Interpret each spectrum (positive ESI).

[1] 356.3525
tall (over 33%) at m/z 356.3536 [C22H46NO2+ (precursor)].
medium (8 to 33%) at m/z 254.2849 [C17H36N+], 338.3429 [C22H44NO+], 339.3445.
short (up to 8%) at m/z 59.0520, 71.0890, 99.0805 [C6H11O+], 128.1038, 142.1232 [C8H16NO+], 252.2686 [C17H34N+], 270.2787 [C17H36NO+], 296.2909, 298.3108 [C19H40NO+], 320.3251, 321.3212, 322.3163, 324.3291.
-> Tentative composition C22H46NO2+. RT = 276 s.
Chance of each structure for C22H45NO2 [M+H]+: 5% N-butyl-12-hydroxyoctadecanamide, CCCCCCC(O)CCCCCCCCCCC(=O)NCCCC; 4% 6-(hexadecylamino)hexanoic acid, CCCCCCCCCCCCCCCCNCCCCCC(=O)O; 91% something else

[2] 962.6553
tall (over 33%) at m/z 473.3176, 962.6522 [C58H94NO6P2+ (precursor)].
medium (8 to 33%) at m/z 417.2547, 490.3434, 945.6285 [C58H91O6P2+].
short (up to 8%) at m/z 361.1924.
-> Tentative composition C58H94NO6P2+. Likely class: Benzene and substituted derivatives. Another ion of the same compound would help confirm this. RT = 278 s

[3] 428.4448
tall (over 33%) at m/z 410.4365 [C27H56NO+], 428.4469 [C27H58NO2+ (precursor)].
medium (8 to 33%) at m/z 336.3642.
short (up to 8%) at m/z 88.1150, 109.1010, 284.3326 [C19H42N+], 294.3174, 296.3298, 322.3476, 324.3590, 392.4274 [C27H54N+], 411.3874.
-> Likely formula C27H57NO2 ([M+H]+, ion C27H58NO2+). RT = 282 s

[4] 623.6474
tall (over 33%) at m/z 312.3270 [C20H42NO+].
medium (8 to 33%) at m/z 511.1953, 567.2581, 623.6443 [C40H83N2O2+ (precursor)].
short (up to 8%) at m/z 510.1877.
-> Tentative composition C40H83N2O2+. RT = 282 s

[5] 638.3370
tall (over 33%) at m/z 621.3107 [C33H51O7P2+].
medium (8 to 33%) at m/z 509.1855 [C25H35O7P2+], 565.2485 [C29H43O7P2+], 638.3381 [C33H54NO7P2+ (precursor)].
short (up to 8%) at m/z 223.0514, 271.2058, 279.1148 [C15H20O3P+], 335.1770, 453.1227 [C21H27O7P2+].
-> Tentative composition C33H54NO7P2+. RT = 283 s.
Chance of each structure for C33H50O7P2 [M+NH4]+: 39% CC(C)(C)c1ccc(OP2OCC3(CO2)COP(=O)(Oc2ccc(C(C)(C)C)cc2C(C)(C)C)OC3)c(C(C)(C)C)c1; 61% something else

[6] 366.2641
tall (over 33%) at m/z 88.1131 [C5H14N+].
medium (8 to 33%) at m/z 366.2644 [C21H36NO4+ (precursor)].
short (up to 8%) at m/z 279.0914, 280.2994, 284.2958, 296.3289.
-> Tentative composition C21H36NO4+. RT = 290 s

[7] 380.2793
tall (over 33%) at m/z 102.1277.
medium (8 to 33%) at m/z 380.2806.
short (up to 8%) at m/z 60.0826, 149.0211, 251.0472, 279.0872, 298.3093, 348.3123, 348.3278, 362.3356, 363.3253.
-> By mass alone: 102.1277 C6H16N+. Candidate ion formulas, none certain: C22H38NO4+ (35% of fragment height). RT = 290 s

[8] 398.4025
tall (over 33%) at m/z 342.3380 [C21H44NO2+], 398.4004 [C25H52NO2+ (precursor)].
medium (8 to 33%) at m/z 282.3129, 296.3320 [C20H42N+], 338.3424 [C22H44NO+], 381.3709 [C25H49O2+].
short (up to 8%) at m/z 114.0886, 280.2986 [C19H38N+], 284.2954, 298.3114, 324.3231, 366.3771, 380.4017.
-> Tentative composition C25H52NO2+. RT = 290 s

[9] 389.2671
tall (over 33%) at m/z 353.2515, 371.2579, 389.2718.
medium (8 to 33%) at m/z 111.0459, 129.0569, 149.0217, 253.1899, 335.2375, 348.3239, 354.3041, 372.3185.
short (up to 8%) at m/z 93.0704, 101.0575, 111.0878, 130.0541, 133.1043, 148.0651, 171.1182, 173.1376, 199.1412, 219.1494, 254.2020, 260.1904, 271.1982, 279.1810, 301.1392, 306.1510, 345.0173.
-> Likely formula C24H36O4 ([M+H]+, ion C24H37O4+). RT = 292 s

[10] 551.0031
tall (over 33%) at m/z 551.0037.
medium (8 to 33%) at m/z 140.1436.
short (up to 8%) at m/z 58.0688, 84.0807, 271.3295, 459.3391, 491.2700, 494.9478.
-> By mass alone: 140.1436 C9H18N+, 84.0807 C5H10N+. RT = 293 s

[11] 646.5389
tall (over 33%) at m/z 368.3521 [C23H46NO2+].
medium (8 to 33%) at m/z 368.4250 [C25H54N+], 371.2587, 389.2692 [C24H37O4+].
short (up to 8%) at m/z 88.1119, 253.1869, 256.2995, 271.2028, 279.0831, 307.2467, 335.2360 [C24H31O+], 353.2400, 353.2588, 368.4468, 629.4414, 629.4844, 644.3558.
-> Tentative composition C40H72NO5+. RT = 293 s

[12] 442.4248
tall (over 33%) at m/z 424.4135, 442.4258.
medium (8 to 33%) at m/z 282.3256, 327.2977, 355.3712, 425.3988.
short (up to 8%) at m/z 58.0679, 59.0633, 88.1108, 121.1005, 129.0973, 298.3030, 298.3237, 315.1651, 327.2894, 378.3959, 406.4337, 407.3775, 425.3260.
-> The ion is C27H56NO3+. RT = 294 s

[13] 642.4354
tall (over 33%) at m/z 625.4103 [C38H57O7+], 642.4365 [C38H60NO7+ (precursor)].
medium (8 to 33%) at m/z 105.0703 [C8H9+], 505.3497 [C30H49O6+].
short (up to 8%) at m/z 385.2948 [C22H41O5+], 519.3298.
-> Tentative composition C38H60NO7+. RT = 295 s.
Chance of each structure for C38H56O7 [M+NH4]+: 10% CCCCCCCCCCCCCCCC(=O)OCC(O)C1OC(c2ccc(C)cc2)OC2COC(c3ccc(C)cc3)OC21 (in silico); 90% something else

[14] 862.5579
tall (over 33%) at m/z 363.2885 [C23H39O3+], 385.2747 [C25H37O3+], 845.5356 [C48H78O10P+], 862.5531 [C48H81NO10P+ (precursor)].
medium (8 to 33%) at m/z 387.2928 [C28H37N+•], 585.4880 [C38H65O4+], 673.5103, 827.5117, 827.5433 [C48H78NO8P+•], 845.4990.
short (up to 8%) at m/z 361.2672, 361.2828, 677.6588, 689.6318, 845.5776.
-> Tentative composition C48H81NO10P+. RT = 296 s

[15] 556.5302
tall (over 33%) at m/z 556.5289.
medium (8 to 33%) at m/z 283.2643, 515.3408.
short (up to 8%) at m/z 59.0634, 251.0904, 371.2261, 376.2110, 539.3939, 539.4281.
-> Candidate ion formulas, none certain: C34H70NO4+ (33% of fragment height). RT = 298 s

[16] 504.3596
tall (over 33%) at m/z 375.2095 [C22H32O3P+], 431.2732 [C26H40O3P+], 487.3345 [C30H48O3P+].
medium (8 to 33%) at m/z 319.1459 [C18H24O3P+].
short (up to 8%) at m/z 263.0819 [C14H16O3P+], 504.3579 [C30H51NO3P+ (precursor)].
-> Tentative composition C30H51NO3P+. Another ion of the same compound would help confirm this. RT = 299 s

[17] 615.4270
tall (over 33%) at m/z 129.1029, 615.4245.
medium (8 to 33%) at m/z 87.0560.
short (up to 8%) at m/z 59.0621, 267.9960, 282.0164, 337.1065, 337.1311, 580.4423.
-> By mass alone: 129.1029 C6H13N2O+, 87.0560 C3H7N2O+. RT = 301 s

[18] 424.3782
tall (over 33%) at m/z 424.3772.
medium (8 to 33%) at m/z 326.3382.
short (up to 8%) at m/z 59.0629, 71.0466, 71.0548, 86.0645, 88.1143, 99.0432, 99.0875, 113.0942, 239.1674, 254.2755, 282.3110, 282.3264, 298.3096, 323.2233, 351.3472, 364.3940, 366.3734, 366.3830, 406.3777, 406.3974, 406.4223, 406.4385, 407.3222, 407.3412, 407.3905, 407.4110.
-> Tentative composition C26H50NO3+. A better scan would help confirm this. RT = 303 s

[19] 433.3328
tall (over 33%) at m/z 149.0231 [C8H5O3+], 433.3328 [C27H45O4+ (precursor)].
medium (8 to 33%) at m/z 416.2104.
short (up to 8%) at m/z 57.0734, 71.0871, 85.1012 [C6H13+], 99.1170 [C7H15+], 119.0860 [C9H11+], 120.0879, 127.1503, 141.1630 [C10H21+], 167.0323, 261.9583, 275.1490, 275.1666, 289.1806 [C18H25O3+], 293.1827, 294.8752, 307.1950, 392.0944, 398.2441, 415.3697, 415.3902, 415.4084, 415.4373, 416.2494, 416.2938, 416.3552.
-> Likely formula C27H44O4 ([M+H]+, ion C27H45O4+). A better scan would help confirm this. RT = 306 s

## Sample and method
Organism or sample type: Mus musculus
Study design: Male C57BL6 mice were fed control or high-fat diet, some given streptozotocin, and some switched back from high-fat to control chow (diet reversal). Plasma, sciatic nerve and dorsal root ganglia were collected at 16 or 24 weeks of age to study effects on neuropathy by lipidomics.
This injection: time: 24 weeks of age; treatment: control diet; strain: C57BL/6; material: dorsal root ganglia
Dataset: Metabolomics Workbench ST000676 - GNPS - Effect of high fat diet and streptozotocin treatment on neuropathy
